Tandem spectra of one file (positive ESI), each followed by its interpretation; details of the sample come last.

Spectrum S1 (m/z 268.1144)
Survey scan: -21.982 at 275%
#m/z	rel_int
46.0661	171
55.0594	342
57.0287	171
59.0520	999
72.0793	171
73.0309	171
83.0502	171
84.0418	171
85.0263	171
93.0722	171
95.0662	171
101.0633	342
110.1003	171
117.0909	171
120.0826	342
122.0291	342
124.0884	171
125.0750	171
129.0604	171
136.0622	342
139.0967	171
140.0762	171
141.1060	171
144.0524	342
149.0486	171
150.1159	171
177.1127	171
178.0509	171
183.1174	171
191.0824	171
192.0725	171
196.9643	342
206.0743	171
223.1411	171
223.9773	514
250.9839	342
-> By mass alone: 120.0826 C8H10N+, 93.0722 C7H9+, 46.0661 C2H8N+. No formula scored well. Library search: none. RT = 6.0 min

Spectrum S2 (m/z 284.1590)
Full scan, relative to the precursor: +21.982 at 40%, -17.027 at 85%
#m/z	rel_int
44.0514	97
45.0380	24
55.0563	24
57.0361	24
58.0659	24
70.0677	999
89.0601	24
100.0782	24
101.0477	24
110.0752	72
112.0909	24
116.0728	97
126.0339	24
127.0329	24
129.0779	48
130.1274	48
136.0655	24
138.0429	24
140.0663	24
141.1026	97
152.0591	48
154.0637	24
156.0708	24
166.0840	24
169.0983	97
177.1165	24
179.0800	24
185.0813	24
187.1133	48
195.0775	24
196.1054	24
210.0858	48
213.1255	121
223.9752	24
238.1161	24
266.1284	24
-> C13H22N3O4+; most likely C13H21N3O4 as [M+H]+. No structure assigned. Much of the strong signal is not assigned to this ion. RT = 6.0 min

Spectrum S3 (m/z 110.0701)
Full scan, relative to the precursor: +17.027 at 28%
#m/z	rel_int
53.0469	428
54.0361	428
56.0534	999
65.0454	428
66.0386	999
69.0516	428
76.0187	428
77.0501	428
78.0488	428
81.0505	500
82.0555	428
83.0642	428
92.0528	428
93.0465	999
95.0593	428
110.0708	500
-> C5H8N3+; most likely C5H7N3 as [M+H]+. No structure assigned. Much of the strong signal is not assigned to this ion. RT = 6.0 min

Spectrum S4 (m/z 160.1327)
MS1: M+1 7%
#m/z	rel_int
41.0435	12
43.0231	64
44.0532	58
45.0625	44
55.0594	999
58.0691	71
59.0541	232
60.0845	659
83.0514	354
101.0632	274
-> Ion formula probably C8H18NO2+. The call may need more than this one scan. Much of the strong signal is not assigned to this ion. RT = 6.0 min

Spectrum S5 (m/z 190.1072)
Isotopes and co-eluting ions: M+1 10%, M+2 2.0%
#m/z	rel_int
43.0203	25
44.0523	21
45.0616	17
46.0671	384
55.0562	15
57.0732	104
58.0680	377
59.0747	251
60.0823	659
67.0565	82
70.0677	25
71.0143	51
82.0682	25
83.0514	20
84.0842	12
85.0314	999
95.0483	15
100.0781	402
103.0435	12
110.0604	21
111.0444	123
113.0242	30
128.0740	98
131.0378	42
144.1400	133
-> Ion formula probably C8H16NO4+. Much of the strong signal is not assigned to this ion. RT = 6.0 min

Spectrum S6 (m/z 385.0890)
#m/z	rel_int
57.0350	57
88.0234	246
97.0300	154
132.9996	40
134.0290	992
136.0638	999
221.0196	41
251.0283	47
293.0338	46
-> By mass alone: 57.0350 C3H5O+. Formula candidates: C12H21N2O10S+ (100% of fragment height). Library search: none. RT = 6.0 min

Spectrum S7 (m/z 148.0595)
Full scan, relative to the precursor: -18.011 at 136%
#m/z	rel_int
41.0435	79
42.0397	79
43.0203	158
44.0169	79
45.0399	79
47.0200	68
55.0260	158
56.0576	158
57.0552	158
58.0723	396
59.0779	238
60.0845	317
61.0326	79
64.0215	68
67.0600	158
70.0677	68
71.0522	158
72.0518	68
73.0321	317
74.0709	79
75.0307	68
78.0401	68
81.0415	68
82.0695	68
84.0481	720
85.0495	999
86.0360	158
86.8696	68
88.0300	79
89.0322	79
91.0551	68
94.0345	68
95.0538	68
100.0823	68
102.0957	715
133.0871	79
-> Ion formula probably C5H10NO4+. The call may need more than this one scan. Much of the strong signal is not assigned to this ion. RT = 6.1 min

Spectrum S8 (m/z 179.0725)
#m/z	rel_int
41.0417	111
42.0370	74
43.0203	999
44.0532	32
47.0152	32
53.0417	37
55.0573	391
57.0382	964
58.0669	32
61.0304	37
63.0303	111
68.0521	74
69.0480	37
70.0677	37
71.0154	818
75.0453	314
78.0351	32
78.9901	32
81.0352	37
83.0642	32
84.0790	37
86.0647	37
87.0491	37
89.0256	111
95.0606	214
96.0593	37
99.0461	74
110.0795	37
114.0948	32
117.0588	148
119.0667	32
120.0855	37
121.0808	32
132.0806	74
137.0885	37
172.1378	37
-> Ion formula C7H15O3S+; adduct and structure open. Much of the strong signal is not assigned to this ion. RT = 6.1 min

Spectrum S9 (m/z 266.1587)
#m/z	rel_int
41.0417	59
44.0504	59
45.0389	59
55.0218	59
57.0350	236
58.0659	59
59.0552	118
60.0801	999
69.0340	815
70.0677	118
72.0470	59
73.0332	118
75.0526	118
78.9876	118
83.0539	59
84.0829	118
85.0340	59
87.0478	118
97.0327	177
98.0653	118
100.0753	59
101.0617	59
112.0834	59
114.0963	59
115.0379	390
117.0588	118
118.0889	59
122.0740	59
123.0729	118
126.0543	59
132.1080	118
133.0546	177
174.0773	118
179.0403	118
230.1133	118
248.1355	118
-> By mass alone: 84.0829 C5H10N+, 60.0801 C3H10N+, 58.0659 C3H8N+, 57.0350 C3H5O+, 44.0504 C2H6N+. No formula scored well. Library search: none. RT = 6.1 min

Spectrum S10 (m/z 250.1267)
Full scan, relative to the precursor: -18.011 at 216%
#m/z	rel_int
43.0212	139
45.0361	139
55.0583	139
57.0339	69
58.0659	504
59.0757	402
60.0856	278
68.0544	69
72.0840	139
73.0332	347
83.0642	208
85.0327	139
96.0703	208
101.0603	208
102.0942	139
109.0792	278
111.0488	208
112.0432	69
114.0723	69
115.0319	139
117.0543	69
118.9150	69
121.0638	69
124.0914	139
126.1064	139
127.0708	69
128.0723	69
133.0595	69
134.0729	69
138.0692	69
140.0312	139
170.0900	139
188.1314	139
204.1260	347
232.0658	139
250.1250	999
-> By mass alone: 117.0543 C5H9O3+, 58.0659 C3H8N+, 57.0339 C3H5O+. No formula scored well. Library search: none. RT = 6.1 min

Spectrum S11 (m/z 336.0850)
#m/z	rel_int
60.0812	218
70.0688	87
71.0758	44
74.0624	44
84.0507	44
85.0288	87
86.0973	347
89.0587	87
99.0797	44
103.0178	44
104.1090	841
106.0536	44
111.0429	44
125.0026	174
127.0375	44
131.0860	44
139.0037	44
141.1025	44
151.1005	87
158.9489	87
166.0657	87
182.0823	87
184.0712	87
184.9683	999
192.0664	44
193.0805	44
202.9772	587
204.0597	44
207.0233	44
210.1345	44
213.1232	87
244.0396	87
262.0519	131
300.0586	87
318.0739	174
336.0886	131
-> By mass alone: 104.1090 C5H14NO+, 86.0973 C5H12N+, 60.0812 C3H10N+. No formula scored well. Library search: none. RT = 6.1 min

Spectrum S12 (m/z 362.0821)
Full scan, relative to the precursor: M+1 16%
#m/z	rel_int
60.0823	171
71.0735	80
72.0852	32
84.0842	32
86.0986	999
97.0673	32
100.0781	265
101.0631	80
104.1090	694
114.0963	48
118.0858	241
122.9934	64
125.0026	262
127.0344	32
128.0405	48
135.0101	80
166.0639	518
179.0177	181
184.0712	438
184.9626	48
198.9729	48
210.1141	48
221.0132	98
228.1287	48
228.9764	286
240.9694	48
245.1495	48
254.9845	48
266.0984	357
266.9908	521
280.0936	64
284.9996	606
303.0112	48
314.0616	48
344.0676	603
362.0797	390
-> Formula candidates: C12H16N3O10+ (85% of fragment height). Top candidate: [M+H]+ of C12H15N3O10. Under C12H16N3O10+: assigned ions: 314.0616 C11H12N3O8+, 303.0112 C9H7N2O10+, 284.9996 C9H5N2O9+, 198.9729 C3H3O10+, 122.9934 C2H3O6+, 118.0858 C5H12NO2+, 100.0781 C5H10NO+, 86.0986 C5H12N+, 60.0823 C3H10N+. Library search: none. RT = 6.1 min

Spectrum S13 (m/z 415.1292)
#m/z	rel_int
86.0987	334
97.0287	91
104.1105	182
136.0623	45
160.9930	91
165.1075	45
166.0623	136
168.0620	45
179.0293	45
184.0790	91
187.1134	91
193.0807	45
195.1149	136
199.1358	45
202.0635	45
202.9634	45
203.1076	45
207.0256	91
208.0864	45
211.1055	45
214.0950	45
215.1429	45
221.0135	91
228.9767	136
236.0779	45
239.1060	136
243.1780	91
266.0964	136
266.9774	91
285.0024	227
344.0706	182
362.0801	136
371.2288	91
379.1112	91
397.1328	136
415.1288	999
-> Neutral losses: 2 H2O to 379.1112. By mass alone: 86.0987 C5H12N+. No formula scored well. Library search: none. RT = 6.1 min

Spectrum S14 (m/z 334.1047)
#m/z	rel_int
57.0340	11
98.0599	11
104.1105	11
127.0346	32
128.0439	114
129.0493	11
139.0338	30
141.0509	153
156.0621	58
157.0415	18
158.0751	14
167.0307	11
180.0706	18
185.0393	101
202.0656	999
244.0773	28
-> Neutral losses: C5H8O4 to 202.0656. Formula candidates: C12H20N3O6S+ (88% of fragment height). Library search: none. RT = 6.1 min

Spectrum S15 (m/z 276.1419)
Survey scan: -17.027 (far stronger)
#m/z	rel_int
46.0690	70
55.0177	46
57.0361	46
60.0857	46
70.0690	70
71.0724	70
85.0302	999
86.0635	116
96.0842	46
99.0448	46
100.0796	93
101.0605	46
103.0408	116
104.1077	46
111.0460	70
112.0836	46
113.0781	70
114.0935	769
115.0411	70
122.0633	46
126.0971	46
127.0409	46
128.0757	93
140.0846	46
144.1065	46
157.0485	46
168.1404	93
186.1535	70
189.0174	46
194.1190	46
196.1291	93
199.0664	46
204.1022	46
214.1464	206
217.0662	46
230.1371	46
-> Ion formula probably C12H22NO6+. RT = 6.1 min.
Peak formulas, by exact mass: 55.0177 C3H3O+; 85.0302 C4H5O2+ (loss of C8H17NO4); 99.0448 C5H7O2+ (loss of C7H15NO4); 101.0605 C5H9O2+ (loss of C7H13NO4); 103.0408 C4H7O3+ (loss of C8H15NO3); 104.1077 C5H14NO+ (loss of C7H8O5); 111.0460 C6H7O2+ (loss of C6H15NO4); 114.0935 C6H12NO+ (loss of C6H10O5); 115.0411 C5H7O3+ (loss of C7H15NO3); 127.0409 C6H7O3+ (loss of C6H15NO3); 168.1404 C10H18NO+ (loss of C2H4O5); 194.1190 C11H16NO2+ (loss of CH6O4); 204.1022 C12H14NO2+ (loss of H8O4); 214.1464 C11H20NO3+ (loss of CH2O3)

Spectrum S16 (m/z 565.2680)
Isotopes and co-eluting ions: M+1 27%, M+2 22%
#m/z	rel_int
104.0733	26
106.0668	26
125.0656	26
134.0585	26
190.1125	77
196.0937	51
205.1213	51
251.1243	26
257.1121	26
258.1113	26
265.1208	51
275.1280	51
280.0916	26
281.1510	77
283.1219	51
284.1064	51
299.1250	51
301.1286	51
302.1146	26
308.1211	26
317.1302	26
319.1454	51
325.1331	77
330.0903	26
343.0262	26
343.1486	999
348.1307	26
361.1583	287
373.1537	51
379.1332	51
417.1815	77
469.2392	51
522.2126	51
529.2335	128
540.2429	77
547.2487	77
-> Formula candidates: C23H41N4O12+ (87% of fragment height). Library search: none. RT = 6.1 min

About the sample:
Organism: Haliotis discus hannai
Acquired on: ABI Sciex 5600 TripleTOF
Study design: Juvenile Pacific abalone were acclimated at 10 °C or 30 °C for 62 days, then exposed to acute 31 °C heat stress. Hepatopancreas metabolomes were compared before and after heat exposure to study metabolic adaptation to heat.
Sample metadata: method: positive ion mode, HILIC; material: hepatopancreas; treatment: 31 °C acute heat for 3 hours; acclimation: 30 °C for 62 days; heat exposure: group H exposure to 31°C for 3hours
Dataset: Metabolomics Adaptation of Juvenile Pacific Abalone Haliotis discus hannai to Heat Stress
